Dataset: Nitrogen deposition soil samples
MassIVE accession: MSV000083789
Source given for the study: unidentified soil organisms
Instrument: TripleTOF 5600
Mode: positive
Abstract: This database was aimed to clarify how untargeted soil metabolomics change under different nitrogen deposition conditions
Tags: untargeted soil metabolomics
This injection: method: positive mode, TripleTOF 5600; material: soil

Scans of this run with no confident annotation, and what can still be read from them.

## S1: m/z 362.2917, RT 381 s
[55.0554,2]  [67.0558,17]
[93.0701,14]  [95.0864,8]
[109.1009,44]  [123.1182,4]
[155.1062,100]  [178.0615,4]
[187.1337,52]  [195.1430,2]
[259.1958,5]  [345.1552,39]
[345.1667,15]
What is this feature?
Candidate ion formulas, none certain: C19H40NO5+ (score 0.51, explains 62%). Assuming C19H40NO5+: peaks explained: 187.1337 C10H19O3+, 155.1062 C9H15O2+, 109.1009 C8H13+, 95.0864 C7H11+, 93.0701 C7H9+.

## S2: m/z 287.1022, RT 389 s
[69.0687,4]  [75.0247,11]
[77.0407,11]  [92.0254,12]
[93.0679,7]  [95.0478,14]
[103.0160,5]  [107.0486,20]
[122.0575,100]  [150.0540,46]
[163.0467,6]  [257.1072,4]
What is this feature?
Best ion formula, uncertain: C15H15N2O4+.

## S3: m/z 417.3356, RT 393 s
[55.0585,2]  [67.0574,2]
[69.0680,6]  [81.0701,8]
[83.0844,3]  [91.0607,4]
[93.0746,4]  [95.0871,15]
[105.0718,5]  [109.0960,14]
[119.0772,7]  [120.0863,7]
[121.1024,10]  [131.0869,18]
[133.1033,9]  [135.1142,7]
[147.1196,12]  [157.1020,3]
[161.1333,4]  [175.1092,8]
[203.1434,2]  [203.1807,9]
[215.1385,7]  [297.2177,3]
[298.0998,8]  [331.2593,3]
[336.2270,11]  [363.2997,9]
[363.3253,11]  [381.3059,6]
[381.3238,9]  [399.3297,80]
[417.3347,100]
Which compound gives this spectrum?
Best ion formula, uncertain: C27H45O3+. The call may need more than this one scan.
